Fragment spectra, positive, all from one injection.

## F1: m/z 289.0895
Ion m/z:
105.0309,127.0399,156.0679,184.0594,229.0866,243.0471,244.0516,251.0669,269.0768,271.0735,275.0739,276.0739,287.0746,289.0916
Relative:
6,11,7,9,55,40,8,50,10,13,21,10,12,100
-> Mass differences fit C2H6O to 243.0471. No formula scored well. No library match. Eluted at 1.0 min.

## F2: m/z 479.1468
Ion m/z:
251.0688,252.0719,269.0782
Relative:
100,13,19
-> Composition C28H24NaO6+; not identified further. Eluted at 1.0 min.

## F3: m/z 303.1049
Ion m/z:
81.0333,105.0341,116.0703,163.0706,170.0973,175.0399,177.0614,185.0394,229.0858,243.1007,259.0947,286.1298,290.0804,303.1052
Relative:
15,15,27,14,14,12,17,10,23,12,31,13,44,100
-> Low-mass fragments fit 116.0703 C5H10NO2+, 81.0333 C5H5O+. No formula scored well. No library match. Eluted at 1.0 min.

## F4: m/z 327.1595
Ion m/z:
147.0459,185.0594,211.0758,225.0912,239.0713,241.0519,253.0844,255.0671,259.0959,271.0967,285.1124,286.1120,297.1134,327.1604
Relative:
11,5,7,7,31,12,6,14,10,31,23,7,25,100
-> Ion C20H23O4+, likely [M+H]+ of C20H22O4; structure open. Eluted at 1.0 min.

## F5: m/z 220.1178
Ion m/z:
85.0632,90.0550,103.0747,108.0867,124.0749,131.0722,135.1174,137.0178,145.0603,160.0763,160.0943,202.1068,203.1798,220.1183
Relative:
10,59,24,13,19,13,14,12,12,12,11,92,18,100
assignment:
-,C3H8NO2+,C5H11O2+,-,C7H10NO+,C9H9N+•,-,-,-,-,-,C9H16NO4+,-,C9H18NO5+ precursor
-> Tentatively pantothenic acid, CC(C)(CO)C(O)C(=O)NCCC(=O)O (C9H17NO5, [M+H]+). Eluted at 1.1 min.
Candidates for C9H17NO5 [M+H]+, with the chance of each: pantothenic acid, CC(C)(CO)C(O)C(=O)NCCC(=O)O: 0.58; none of these: 0.42

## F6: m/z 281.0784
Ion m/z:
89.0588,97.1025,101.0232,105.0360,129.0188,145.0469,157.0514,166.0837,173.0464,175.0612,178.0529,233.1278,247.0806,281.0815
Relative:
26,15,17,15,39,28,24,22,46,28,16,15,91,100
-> Low-mass fragments fit 101.0232 C4H5O3+. No formula scored well. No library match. Eluted at 1.1 min.

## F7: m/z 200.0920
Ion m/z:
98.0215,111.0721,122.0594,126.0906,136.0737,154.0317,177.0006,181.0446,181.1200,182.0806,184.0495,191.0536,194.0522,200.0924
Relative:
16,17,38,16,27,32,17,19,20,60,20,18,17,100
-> Composition C9H14NO4+; not identified further. Much of the strong signal is not assigned to this ion. Eluted at 1.1 min.

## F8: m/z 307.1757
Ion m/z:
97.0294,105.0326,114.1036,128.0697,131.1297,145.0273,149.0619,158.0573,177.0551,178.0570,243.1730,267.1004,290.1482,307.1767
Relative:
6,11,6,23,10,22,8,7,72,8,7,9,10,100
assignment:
-,C7H5O+,-,C6H10NO2+,C5H15N4+,-,-,-,C10H9O3+,-,-,-,-,C15H23N4O3+ precursor
-> Ion C15H23N4O3+, likely [M+H]+ of C15H22N4O3; structure open. This scan alone may not settle the call. Eluted at 1.2 min.
Candidates for C15H22N4O3 [M+H]+, with the chance of each: Feruloyl agmatine, COc1cc(C=CC(=O)NCCCCNC(=N)N)ccc1O: 0.35; none of these: 0.65

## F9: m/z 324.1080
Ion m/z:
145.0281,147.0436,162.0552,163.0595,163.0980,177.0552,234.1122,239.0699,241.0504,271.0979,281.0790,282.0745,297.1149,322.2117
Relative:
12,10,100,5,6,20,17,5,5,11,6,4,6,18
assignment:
C9H5O2+,C9H7O2+,C9H8NO2+,-,-,C10H9O3+,C13H16NO3+,-,C14H9O4+,-,-,-,-,-
-> Ion C15H18NO7+, likely [M+H]+ of C15H17NO7; structure open. Eluted at 1.2 min.
Candidates for C15H17NO7 [M+H]+, with the chance of each: OCC1OC(Oc2cc(O)c3ncccc3c2)C(O)C(O)C1O: 0.07; OCC1OC(Oc2cc(O)nc3ccccc23)C(O)C(O)C1O (in silico): 0.04; none of these: 0.89

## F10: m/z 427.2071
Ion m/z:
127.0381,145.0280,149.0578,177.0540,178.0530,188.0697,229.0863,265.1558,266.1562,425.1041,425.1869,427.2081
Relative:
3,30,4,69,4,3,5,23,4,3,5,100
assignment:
C6H7O3+,C9H5O2+,-,C10H9O3+,-,C11H10NO2+,C14H13O3+,-,-,-,-,C20H31N2O8+ precursor
-> Ion C20H31N2O8+, likely [M+H]+ of C20H30N2O8; structure open. This scan alone may not settle the call. Eluted at 1.2 min.
Candidates for C20H30N2O8 [M+H]+, with the chance of each: COc1cc(C=CC(=O)NCCCCN)ccc1OC1OC(CO)C(O)C(O)C1O (in silico): 0.17; none of these: 0.83

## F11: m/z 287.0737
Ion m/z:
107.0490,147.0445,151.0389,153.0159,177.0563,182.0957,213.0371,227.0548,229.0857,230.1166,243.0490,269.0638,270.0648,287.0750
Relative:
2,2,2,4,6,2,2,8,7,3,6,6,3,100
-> Tentative composition C10H16NaO8+. Eluted at 1.2 min.

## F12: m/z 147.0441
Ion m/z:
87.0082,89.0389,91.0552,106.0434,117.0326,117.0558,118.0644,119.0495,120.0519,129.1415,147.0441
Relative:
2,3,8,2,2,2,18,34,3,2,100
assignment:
-,C7H5+,-,-,C8H5O+,-,-,C8H7O+,-,-,C9H7O2+ precursor
-> Composition C9H7O2+; not identified further. This scan alone may not settle the call. Eluted at 1.2 min.

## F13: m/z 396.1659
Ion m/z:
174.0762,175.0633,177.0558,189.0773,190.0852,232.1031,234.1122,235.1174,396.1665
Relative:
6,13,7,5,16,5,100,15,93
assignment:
C7H12NO4+,C10H9NO2+•,-,-,-,-,C13H16NO3+,-,C19H26NO8+ precursor
-> Ion C19H26NO8+, likely [M+H]+ of C19H25NO8; structure open. Eluted at 1.3 min.
Candidates for C19H25NO8 [M+H]+, with the chance of each: CC(O)Cc1cc(=O)c2cc(OC3OC(CO)C(O)C(O)C3O)ccc2n1C (in silico): 0.12; none of these: 0.88

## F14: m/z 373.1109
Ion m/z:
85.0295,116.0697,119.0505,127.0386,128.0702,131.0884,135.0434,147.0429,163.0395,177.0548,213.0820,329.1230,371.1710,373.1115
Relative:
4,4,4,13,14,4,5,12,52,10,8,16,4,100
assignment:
-,-,-,C6H7O3+,-,-,C8H7O2+,-,C9H7O3+,C10H9O3+,-,-,-,C14H22NaO10+ precursor
-> Tentative composition C14H22NaO10+. This scan alone may not settle the call. Eluted at 1.3 min.

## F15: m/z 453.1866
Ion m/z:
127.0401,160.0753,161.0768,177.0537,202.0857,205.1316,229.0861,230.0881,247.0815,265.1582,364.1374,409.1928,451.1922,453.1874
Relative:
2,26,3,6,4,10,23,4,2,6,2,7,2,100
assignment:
-,C10H10NO+,-,C10H9O3+,C12H12NO2+,-,C14H13O3+,-,C10H15O7+,C19H21O+,-,-,-,C21H29N2O9+ precursor
-> Ion C21H29N2O9+, likely [M+H]+ of C21H28N2O9; structure open. Eluted at 1.3 min.
Candidates for C21H28N2O9 [M+H]+, with the chance of each: CN(C)CCc1c[nH]c2ccc(OC3OC(COC(=O)CC(=O)O)C(O)C(O)C3O)cc12 (in silico): 0.12; CN(C)CCc1c[nH]c2cccc(OC3OC(COC(=O)CC(=O)O)C(O)C(O)C3O)c12 (in silico): 0.06; none of these: 0.82

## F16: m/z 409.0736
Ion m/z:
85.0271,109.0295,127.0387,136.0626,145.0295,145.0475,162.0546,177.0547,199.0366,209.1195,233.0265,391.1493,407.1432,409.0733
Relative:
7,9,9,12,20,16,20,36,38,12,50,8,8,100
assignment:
-,-,C6H7O3+,-,-,C4H10NaO4+,-,C10H9O3+,C10H8NaO3+,-,C6H10NaO8+,-,-,C16H18NaO11+ precursor
-> Ion C16H18NaO11+, likely [M+Na]+ of C16H18O11; structure open. This scan alone may not settle the call. Eluted at 1.3 min.
Candidates for C16H18O11 [M+Na]+, with the chance of each: O-Feruloylgalactaric acid, COc1cc(C=CC(=O)OC(C(=O)O)C(O)C(O)C(O)C(=O)O)ccc1O: 0.15; none of these: 0.85

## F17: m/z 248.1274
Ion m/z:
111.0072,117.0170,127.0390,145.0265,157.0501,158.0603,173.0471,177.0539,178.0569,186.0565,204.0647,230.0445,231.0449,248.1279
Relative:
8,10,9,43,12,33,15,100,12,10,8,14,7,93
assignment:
C5H3O3+,-,C6H7O3+,-,-,C10H8NO+,C10H7NO2+•,C10H9O3+,-,-,C11H10NO3+,-,-,C14H18NO3+ precursor
-> Tentative composition C14H18NO3+. This scan alone may not settle the call. Eluted at 1.3 min.
Candidates for C14H17NO3 [M+H]+, with the chance of each: COc1cc(C=CC(=O)N2CCCC2)ccc1O: 0.39; none of these: 0.61

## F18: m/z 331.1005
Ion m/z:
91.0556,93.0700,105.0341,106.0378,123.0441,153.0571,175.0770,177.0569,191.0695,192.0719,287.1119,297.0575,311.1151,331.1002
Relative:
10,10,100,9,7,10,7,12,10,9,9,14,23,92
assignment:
-,C7H9+,C7H5O+,-,C7H7O2+,-,-,-,C11H11O3+,-,-,-,-,C12H20NaO9+ precursor
-> Ion C12H20NaO9+, likely [M+Na]+ of C12H20O9; structure open. This scan alone may not settle the call. Eluted at 1.3 min.

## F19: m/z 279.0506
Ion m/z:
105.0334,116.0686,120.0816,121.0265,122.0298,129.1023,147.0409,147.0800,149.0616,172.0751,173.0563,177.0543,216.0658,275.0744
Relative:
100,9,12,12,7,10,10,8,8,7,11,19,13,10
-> Low-mass fragments fit 173.0563 C6H9N2O4+. No formula scored well. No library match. Eluted at 1.4 min.

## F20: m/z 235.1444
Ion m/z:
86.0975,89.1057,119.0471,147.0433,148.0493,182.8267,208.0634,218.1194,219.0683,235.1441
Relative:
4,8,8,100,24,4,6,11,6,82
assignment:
-,-,-,C9H7O2+,-,-,-,-,-,C13H19N2O2+ precursor
-> Ion C13H19N2O2+, likely [M+H]+ of C13H18N2O2; structure open. Eluted at 1.4 min.
Candidates for C13H18N2O2 [M+H]+, with the chance of each: Coumaroyl putrescin, NCCCCNC(=O)C=Cc1ccc(O)cc1: 0.14; N-(4-aminobutyl)-3-(3-hydroxyphenyl)prop-2-enamide, NCCCCNC(=O)C=Cc1cccc(O)c1: 0.06; N-(4-aminobutyl)-2,3-dihydro-1-benzofuran-5-carboxamide, NCCCCNC(=O)c1ccc2c(c1)CCO2: 0.05; none of these: 0.75

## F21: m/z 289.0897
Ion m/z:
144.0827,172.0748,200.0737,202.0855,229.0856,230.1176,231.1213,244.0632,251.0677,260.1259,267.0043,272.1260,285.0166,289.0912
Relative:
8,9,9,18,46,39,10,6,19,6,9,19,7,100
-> No formula scored well. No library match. Eluted at 1.4 min.

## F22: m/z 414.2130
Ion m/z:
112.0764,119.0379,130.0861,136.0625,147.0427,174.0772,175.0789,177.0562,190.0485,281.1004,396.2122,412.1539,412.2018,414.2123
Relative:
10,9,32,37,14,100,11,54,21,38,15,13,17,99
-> Low-mass fragments fit 174.0772 C8H8N5+, 130.0861 C6H12NO2+. No formula scored well. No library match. Eluted at 1.4 min.

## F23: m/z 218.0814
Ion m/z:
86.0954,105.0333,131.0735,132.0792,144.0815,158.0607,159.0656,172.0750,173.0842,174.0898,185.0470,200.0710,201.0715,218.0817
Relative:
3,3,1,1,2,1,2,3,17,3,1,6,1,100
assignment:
-,C7H5O+,-,-,C10H10N+,C10H8NO+,-,C11H10NO+,C11H11NO+•,-,-,C12H10NO2+,-,C12H12NO3+ precursor
-> Tentatively 2-(1-methyl-4-oxoquinolin-2-yl)acetic acid, Cn1c(CC(=O)O)cc(=O)c2ccccc21 (C12H11NO3, [M+H]+). Eluted at 1.5 min.
Candidates for C12H11NO3 [M+H]+, with the chance of each: 2-(1-methyl-4-oxoquinolin-2-yl)acetic acid, Cn1c(CC(=O)O)cc(=O)c2ccccc21: 0.54; 2-(1-methyl-2-oxoquinolin-4-yl)acetic acid, Cn1c(=O)cc(CC(=O)O)c2ccccc21: 0.06; none of these: 0.40

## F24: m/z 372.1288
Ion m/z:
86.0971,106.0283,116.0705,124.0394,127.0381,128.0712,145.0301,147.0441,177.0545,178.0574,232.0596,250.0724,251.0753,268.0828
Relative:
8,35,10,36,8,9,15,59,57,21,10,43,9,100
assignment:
-,-,-,-,C6H7O3+,-,-,C9H7O2+,C10H9O3+,-,-,-,-,-
-> Tentative composition C16H22NO9+. Eluted at 1.6 min.

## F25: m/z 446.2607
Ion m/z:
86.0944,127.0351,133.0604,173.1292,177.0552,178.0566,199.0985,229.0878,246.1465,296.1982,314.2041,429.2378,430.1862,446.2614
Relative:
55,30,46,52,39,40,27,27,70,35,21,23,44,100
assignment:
-,-,C4H9N2O3+,C8H17N2O2+,C10H9O3+,-,C11H11N4+,C17H11N+•,-,-,C10H28N5O6+,-,-,C19H36N5O7+ precursor
-> Tentative composition C19H36N5O7+. Eluted at 1.6 min.

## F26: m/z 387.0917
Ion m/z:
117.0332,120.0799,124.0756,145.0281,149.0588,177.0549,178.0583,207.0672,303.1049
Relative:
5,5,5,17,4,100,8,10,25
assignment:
C8H5O+,-,-,C9H5O2+,C9H9O2+,C10H9O3+,-,-,-
-> Ion C16H19O11+, likely [M+H]+ of C16H18O11; structure open. This scan alone may not settle the call. Eluted at 1.7 min.
Candidates for C16H18O11 [M+H]+, with the chance of each: O-Feruloylgalactaric acid, COc1cc(C=CC(=O)OC(C(=O)O)C(O)C(O)C(O)C(=O)O)ccc1O: 0.30; none of these: 0.70

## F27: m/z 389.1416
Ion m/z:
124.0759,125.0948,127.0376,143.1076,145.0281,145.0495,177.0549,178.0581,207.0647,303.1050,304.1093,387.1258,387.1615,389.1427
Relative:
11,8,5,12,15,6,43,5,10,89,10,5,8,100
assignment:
-,-,-,C8H15O2+,C9H5O2+,C6H9O4+,C10H9O3+,-,C11H11O4+,C11H20NaO8+,-,-,-,C15H26NaO10+ precursor
-> Ion C15H26NaO10+, likely [M+Na]+ of C15H26O10; structure open. Eluted at 1.7 min.

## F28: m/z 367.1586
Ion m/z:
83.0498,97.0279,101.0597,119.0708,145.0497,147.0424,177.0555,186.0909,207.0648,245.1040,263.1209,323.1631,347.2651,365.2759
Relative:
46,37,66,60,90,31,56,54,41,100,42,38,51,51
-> Tentative composition C15H27O10+. This scan alone may not settle the call. Eluted at 1.7 min.

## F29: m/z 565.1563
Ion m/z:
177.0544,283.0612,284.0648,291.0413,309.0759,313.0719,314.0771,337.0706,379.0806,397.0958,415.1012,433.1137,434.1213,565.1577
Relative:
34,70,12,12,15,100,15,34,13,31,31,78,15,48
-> Composition C26H29O14+; not identified further. Eluted at 1.7 min.

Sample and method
Sample origin: Citrus sinensis
MS platform: maXis 4G
Preparation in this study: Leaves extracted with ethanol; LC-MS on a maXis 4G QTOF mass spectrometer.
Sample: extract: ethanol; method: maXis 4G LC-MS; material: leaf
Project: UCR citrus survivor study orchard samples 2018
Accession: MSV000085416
